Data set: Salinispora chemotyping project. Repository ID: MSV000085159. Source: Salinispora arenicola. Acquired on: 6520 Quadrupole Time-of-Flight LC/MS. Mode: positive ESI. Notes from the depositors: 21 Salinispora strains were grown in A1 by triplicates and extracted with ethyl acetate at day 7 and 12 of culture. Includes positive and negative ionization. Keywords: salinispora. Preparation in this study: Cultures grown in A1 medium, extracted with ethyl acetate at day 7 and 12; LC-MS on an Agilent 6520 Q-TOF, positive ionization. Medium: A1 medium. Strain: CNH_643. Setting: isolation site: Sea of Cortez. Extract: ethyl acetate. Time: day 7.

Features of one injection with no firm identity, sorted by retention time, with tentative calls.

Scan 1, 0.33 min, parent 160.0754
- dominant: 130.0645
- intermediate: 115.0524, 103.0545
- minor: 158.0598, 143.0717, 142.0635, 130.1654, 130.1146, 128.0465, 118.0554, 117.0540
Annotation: [M+H]+ of C10H9NO; best candidate, uncertain: quinolin-4-ylmethanol, OCc1ccnc2ccccc12. A better scan would help confirm this.
Candidates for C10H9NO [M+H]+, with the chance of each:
- quinolin-4-ylmethanol, OCc1ccnc2ccccc12: 0.51
- something else: 0.49
Peak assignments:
- 130.0645 = C9H8N+ loss of CH2O
- 103.0545 = C8H7+ loss of C2H3NO

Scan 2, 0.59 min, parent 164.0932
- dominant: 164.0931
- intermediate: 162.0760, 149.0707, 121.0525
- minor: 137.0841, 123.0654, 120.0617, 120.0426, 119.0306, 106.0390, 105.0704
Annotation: Composition C7H10N5+; not identified further. A better scan would help confirm this.

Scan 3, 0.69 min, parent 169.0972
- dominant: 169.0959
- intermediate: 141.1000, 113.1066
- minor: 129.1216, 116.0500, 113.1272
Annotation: C8H13N2O2+; most likely C8H12N2O2 as [M+H]+. No structure assigned.
Peak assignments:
- 169.0959 = C8H13N2O2+ (precursor)
- 116.0500 = C8H6N+ loss of 2 H2O + NH3
- 113.1066 = C6H13N2+ loss of C2O2

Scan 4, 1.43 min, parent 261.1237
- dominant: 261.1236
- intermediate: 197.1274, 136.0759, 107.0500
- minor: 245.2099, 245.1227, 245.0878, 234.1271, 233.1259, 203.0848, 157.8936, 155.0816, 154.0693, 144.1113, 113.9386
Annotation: [M+H]+ of C14H16N2O3; a weak lead is cyclo(tyrosyl-prolyl), O=C1NC(Cc2ccc(O)cc2)C(=O)N2CCCC12 or something close to it. Class: Carboxylic acids and derivatives.
Candidates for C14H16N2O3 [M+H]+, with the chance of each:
- cyclo(tyrosyl-prolyl), O=C1NC(Cc2ccc(O)cc2)C(=O)N2CCCC12: 0.42
- something else: 0.58
Peak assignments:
- 261.1236 = C14H17N2O3+ (precursor)
- 155.0816 = C7H11N2O2+
- 136.0759 = C8H10NO+
- 107.0500 = C7H7O+

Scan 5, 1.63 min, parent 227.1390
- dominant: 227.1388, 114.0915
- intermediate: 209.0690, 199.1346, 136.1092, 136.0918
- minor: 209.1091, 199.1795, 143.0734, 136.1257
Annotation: Composition C11H19N2O3+; not identified further. A better scan would help confirm this.

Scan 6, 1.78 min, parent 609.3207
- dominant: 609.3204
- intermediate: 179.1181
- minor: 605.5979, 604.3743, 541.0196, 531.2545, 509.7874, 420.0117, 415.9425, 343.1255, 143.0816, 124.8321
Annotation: Likely desmethylenylnocardamine, O=C1CCC(=O)N(O)CCCCCNC(=O)CCC(=O)N(O)CCCCNC(=O)CCC(=O)N(O)CCCCCN1 (C26H46N6O9, [M+Na]+). A better scan would help confirm this.
Candidates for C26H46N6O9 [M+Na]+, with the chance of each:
- desmethylenylnocardamine, O=C1CCC(=O)N(O)CCCCCNC(=O)CCC(=O)N(O)CCCCNC(=O)CCC(=O)N(O)CCCCCN1: 0.78
- something else: 0.22
Peak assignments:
- 609.3204 = C26H46N6NaO9+ (precursor)
- 179.1181 = C10H15N2O+

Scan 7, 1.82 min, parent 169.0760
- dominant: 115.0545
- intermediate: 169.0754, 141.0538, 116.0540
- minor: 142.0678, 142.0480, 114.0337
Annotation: Best ion formula, uncertain: C11H9N2+. This spectrum alone may not be enough to confirm it.
Candidates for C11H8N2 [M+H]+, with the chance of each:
- Norharman, c1ccc2c(c1)[nH]c1cnccc12: 0.19
- something else: 0.81
Peak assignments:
- 169.0754 = C11H9N2+ (precursor)
- 115.0545 = C9H7+ loss of C2H2N2

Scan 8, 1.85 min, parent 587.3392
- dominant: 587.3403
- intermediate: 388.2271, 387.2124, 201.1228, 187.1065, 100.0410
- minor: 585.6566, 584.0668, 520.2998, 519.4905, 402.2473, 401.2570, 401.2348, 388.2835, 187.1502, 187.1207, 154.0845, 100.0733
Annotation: Best ion formula, uncertain: C26H47N6O9+.
Peak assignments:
- 587.3403 = C26H47N6O9+ (precursor)
- 402.2473 = C20H36NO7+
- 401.2570 = C15H37N4O8+
- 401.2348 = C13H33N6O8+
- 388.2271 = C14H34N3O9+
- 387.2124 = C18H31N2O7+
- 201.1228 = C9H17N2O3+
- 187.1065 = C8H15N2O3+
- 154.0845 = C6H10N4O+•

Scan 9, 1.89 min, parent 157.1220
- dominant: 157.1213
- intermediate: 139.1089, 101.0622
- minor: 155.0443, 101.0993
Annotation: Best ion formula, uncertain: C9H17O2+. A better scan would help confirm this.

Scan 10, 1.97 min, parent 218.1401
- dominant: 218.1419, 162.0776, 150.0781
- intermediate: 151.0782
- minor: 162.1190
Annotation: Precursor loses C4H8 to 162.0776. Formula: undetermined. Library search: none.

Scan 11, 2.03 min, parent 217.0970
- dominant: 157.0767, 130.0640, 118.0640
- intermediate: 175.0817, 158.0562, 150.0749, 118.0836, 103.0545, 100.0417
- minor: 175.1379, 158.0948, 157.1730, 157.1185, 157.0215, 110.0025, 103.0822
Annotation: [M+H]+ of C12H12N2O2; best candidate, uncertain: N-Acetyl-beta-oxotryptamine, CC(=O)NCC(=O)c1c[nH]c2ccccc12. A better scan would help confirm this.
Candidates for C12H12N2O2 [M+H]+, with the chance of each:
- N-Acetyl-beta-oxotryptamine, CC(=O)NCC(=O)c1c[nH]c2ccccc12: 0.66
- N-[(1S)-1-(1H-indol-3-yl)-2-oxoethyl]acetamide, CC(=O)NC(C=O)c1c[nH]c2ccccc12: 0.04
- something else: 0.30
Peak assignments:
- 157.0767 = C10H9N2+ loss of C2H4O2
- 130.0640 = C9H8N+ loss of C3H5NO2
- 118.0640 = C8H8N+ loss of C4H5NO2
- 103.0545 = C8H7+

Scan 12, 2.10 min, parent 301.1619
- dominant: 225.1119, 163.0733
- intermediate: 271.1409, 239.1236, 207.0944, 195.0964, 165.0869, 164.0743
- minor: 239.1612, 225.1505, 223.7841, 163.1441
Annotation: C11H21N6O4+; most likely C11H20N6O4 as [M+H]+. No structure assigned.
Candidates, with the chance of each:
- COCNc1nc(N(CO)COC)nc(N(CO)COC)n1 as [M+H-H2O]+: 0.18
- COCNc1nc(NC(C)=O)nc(N(COC)COC)n1 as [M+H]+: 0.07
- COCN(CO)c1nc(NCO)nc(N(COC)COC)n1 as [M+H-H2O]+: 0.06
- COCNc1nc(N(C)COC)nc(N(C=O)COC)n1 as [M+H]+: 0.04
- something else: 0.65
Peak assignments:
- 239.1236 = C9H15N6O2+ loss of C2H6O2
- 225.1119 = C10H15N3O3+•
- 163.0733 = C6H7N6+

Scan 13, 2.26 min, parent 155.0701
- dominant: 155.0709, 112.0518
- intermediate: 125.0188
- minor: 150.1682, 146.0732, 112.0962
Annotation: C8H11O3+; most likely C8H10O3 as [M+H]+. No structure assigned.
Candidates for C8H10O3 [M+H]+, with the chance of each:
- 3,5-dimethoxyphenol, COc1cc(O)cc(OC)c1: 0.30
- 4-methoxy-3,6-dimethylpyran-2-one, COc1cc(C)oc(=O)c1C: 0.04
- 2-ethyl-5-methoxypyran-4-one, CCc1cc(=O)c(OC)co1: 0.04
- 2,6-Dihydroxy-4-Methoxytoluene, COc1cc(O)c(C)c(O)c1: 0.03
- something else: 0.59

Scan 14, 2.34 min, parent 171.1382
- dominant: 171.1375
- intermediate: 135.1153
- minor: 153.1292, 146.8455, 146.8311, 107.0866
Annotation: Composition C10H19O2+; not identified further. A better scan would help confirm this.

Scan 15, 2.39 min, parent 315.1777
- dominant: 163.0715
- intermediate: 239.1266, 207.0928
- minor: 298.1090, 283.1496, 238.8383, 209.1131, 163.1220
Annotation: Formula: undetermined. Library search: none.

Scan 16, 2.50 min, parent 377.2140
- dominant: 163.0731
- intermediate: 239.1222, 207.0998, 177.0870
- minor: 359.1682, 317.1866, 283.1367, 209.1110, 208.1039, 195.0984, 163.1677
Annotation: Likely COCN(CO)c1nc(N(COC)COC)nc(N(COC)COC)n1 (C14H28N6O6, [M+H]+). Class: Organonitrogen compounds.
Candidates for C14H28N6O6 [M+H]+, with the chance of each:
- COCN(CO)c1nc(N(COC)COC)nc(N(COC)COC)n1: 0.83
- COCN(COC)c1nc(N(COC)COC)nc(N(COC)OC)n1: 0.03
- something else: 0.14
Peak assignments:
- 239.1222 = C8H19N2O6+
- 163.0731 = C6H7N6+

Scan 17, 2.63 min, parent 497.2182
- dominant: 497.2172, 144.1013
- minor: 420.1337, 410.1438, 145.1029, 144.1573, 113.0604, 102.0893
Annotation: C29H29N4O4+; most likely C29H28N4O4 as [M+H]+. No structure assigned. A better scan would help confirm this.
Candidates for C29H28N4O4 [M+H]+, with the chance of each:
- 4'-N-methyl-5'-hydroxystaurosporine, COC1C(N(C)C)C(O)C2OC1(C)n1c3ccccc3c3c4c(c5c6ccccc6n2c5c31)C(=O)NC4: 0.14
- COC1C(N(C)C)CC2OC1(C)n1c3ccccc3c3c4c(c5c6ccccc6n2c5c31)C(=O)NC4O (in silico): 0.08
- COC1C(N(C)C)CC2OC1(C)n1c3ccccc3c3c4c(c5c6cc(O)ccc6n2c5c31)C(=O)NC4: 0.04
- something else: 0.74
Peak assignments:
- 497.2172 = C29H29N4O4+ (precursor)
- 420.1337 = C26H18N3O3+ loss of C3H11NO
- 144.1013 = C7H14NO2+

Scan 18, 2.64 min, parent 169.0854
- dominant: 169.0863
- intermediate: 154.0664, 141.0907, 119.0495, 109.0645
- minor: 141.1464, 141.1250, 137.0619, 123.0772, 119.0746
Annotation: C9H13O3+; most likely C9H12O3 as [M+H]+. No structure assigned.
Candidates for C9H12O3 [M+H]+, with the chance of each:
- 5-hydroxy-3-methoxy-6,6-dimethylcyclohexa-2,4-dien-1-one, COC1=CC(=O)C(C)(C)C(O)=C1: 0.39
- (6,6-dimethyl-3-oxocyclohexen-1-yl) formate, CC1(C)CCC(=O)C=C1OC=O: 0.07
- something else: 0.54
Peak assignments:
- 169.0863 = C9H13O3+ (precursor)
- 141.0907 = C8H13O2+ loss of CO
- 119.0495 = C8H7O+ loss of CH6O2
- 109.0645 = C7H9O+ loss of C2H4O2

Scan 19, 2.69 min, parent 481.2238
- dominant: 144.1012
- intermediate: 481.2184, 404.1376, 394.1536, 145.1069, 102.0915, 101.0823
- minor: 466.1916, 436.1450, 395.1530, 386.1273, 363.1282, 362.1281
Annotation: [M+H]+ of C29H28N4O3; best candidate, uncertain: N,N-Dimethylstaurosporine, COC1C(N(C)C)CC2OC1(C)n1c3ccccc3c3c4c(c5c6ccccc6n2c5c31)C(=O)NC4. Class: Indoles and derivatives.
Candidates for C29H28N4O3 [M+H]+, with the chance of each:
- N,N-Dimethylstaurosporine, COC1C(N(C)C)CC2OC1(C)n1c3ccccc3c3c4c(c5c6ccccc6n2c5c31)C(=O)NC4: 0.50
- something else: 0.50
Peak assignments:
- 481.2184 = C29H29N4O3+ (precursor)
- 404.1376 = C26H18N3O2+ loss of C3H11NO
- 394.1536 = C25H20N3O2+ loss of C4H9NO
- 362.1281 = C24H16N3O+
- 144.1012 = C7H14NO2+
- 102.0915 = C5H12NO+

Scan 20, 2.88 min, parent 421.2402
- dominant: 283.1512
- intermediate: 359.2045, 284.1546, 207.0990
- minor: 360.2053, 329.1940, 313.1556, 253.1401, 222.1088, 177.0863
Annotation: Likely COCOCN(COC)c1nc(N(COC)COC)nc(N(COC)COC)n1 (C16H32N6O7, [M+H]+). Class: Organonitrogen compounds.
Candidates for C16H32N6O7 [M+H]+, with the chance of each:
- COCOCN(COC)c1nc(N(COC)COC)nc(N(COC)COC)n1: 0.74
- something else: 0.26
Peak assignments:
- 359.2045 = C14H27N6O5+ (*CN(COC)c1nc(N(COC)COC)nc(N(COC)COC)n1)
- 283.1512 = C10H23N2O7+
- 207.0990 = C8H11N6O+
- 177.0863 = C6H13N2O4+

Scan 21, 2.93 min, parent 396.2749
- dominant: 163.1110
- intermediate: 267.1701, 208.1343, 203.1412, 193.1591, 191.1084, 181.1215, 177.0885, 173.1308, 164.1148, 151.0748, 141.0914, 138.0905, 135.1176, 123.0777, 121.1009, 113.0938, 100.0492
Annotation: C22H38NO5+; most likely C22H37NO5 as [M+H]+. No structure assigned.
Candidates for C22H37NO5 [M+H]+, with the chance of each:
- Saliniketal A, CC(=CC=CC(C)C(O)C(C)C(O)C(C)C1OC2(C)CCC(O2)C1C)C(N)=O: 0.38
- something else: 0.62
Peak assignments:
- 208.1343 = C12H18NO2+
- 203.1412 = C14H19O+
- 193.1591 = C13H21O+
- 181.1215 = C11H17O2+
- 173.1308 = C13H17+
- 163.1110 = C11H15O+
- 151.0748 = C9H11O2+
- 141.0914 = C8H13O2+
- 138.0905 = C8H12NO+
- 135.1176 = C10H15+
- 121.1009 = C9H13+

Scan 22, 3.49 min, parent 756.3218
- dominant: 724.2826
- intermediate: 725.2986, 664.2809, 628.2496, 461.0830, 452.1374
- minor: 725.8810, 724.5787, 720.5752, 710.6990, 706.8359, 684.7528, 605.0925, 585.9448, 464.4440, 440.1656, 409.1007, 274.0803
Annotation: Best ion formula, uncertain: C39H50NO14+. A better scan would help confirm this.

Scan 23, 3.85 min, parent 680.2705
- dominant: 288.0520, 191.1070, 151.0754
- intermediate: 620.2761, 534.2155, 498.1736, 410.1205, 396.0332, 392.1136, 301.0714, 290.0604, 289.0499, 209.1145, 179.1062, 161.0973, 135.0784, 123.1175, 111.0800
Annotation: Best ion formula, uncertain: C35H37F3N5O6+. A better scan would help confirm this.
Candidates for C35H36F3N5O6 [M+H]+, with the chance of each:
- COc1ccc(CNC(=O)CN2CCc3c(-c4cccc(OC(F)(F)F)c4)ccc(CNC(=O)C4CC4c4nc(C)no4)c3C2)c(OC)c1: 0.24
- something else: 0.76
Peak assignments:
- 161.0973 = C8H14FO2+
- 135.0784 = C7H9N3+•
- 123.1175 = C9H15+
- 111.0800 = C7H11O+

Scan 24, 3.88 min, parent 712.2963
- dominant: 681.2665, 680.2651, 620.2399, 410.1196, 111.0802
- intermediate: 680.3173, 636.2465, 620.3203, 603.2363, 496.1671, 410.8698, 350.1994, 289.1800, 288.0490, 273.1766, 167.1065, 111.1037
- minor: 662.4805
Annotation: Best ion formula, uncertain: C37H46NO13+. Class: Naphthofurans.
Candidates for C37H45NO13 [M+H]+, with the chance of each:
- 3-hydroxyrifamycin S, COC1C=COC2(C)Oc3c(C)c(O)c4c(c3C2=O)C(=O)C(=O)C(=C4O)NC(=O)C(C)=CC=CC(C)C(O)C(C)C(O)C(C)C(OC(C)=O)C1C: 0.16
- something else: 0.84
Peak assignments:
- 680.2651 = C36H42NO12+ loss of CH4O
- 636.2465 = C34H38NO11+ loss of C3H8O2
- 289.1800 = C18H25O3+
- 288.0490 = C14H10NO6+
- 167.1065 = C10H15O2+
- 111.0802 = C7H11O+

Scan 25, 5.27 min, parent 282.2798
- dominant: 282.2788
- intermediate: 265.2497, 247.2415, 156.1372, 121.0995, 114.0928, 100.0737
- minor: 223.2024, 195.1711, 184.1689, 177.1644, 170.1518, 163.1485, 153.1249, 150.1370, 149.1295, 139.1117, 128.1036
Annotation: Composition C18H36NO+; not identified further. A better scan would help confirm this.

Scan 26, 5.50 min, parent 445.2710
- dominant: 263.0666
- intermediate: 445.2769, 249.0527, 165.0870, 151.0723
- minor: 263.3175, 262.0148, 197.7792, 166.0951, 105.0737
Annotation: [M+H]+ of C23H41O6P; a weak lead is Salinipostin E, CCCCCCCCCCCCCOP1(=O)OCC2COC(=O)C2=C(CC(C)C)O1 or something close to it. A better scan would help confirm this.
Candidates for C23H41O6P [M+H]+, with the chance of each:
- Salinipostin C, CCCCCCCCCCCCCOP1(=O)OCC2COC(=O)C2=C(CCCC)O1: 0.17
- Salinipostin E, CCCCCCCCCCCCCOP1(=O)OCC2COC(=O)C2=C(CC(C)C)O1: 0.17
- something else: 0.66
Peak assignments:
- 263.0666 = C10H16O6P+
- 249.0527 = C9H14O6P+

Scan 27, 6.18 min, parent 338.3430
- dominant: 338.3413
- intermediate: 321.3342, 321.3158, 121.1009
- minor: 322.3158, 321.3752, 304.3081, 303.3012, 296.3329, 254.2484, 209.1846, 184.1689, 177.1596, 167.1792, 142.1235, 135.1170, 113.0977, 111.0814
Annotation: Likely the lipid FA 22:1 amide (C22H43NO, [M+H]+).
Peak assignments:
- 338.3413 = C22H44NO+ (precursor)
- 321.3158 = C22H41O+ loss of NH3
- 296.3329 = C20H42N+ loss of C2H2O
- 254.2484 = C16H32NO+ loss of C6H12
- 184.1689 = C11H22NO+
- 167.1792 = C12H23+
- 142.1235 = C8H16NO+
- 135.1170 = C10H15+
- 121.1009 = C9H13+
- 111.0814 = C7H11O+
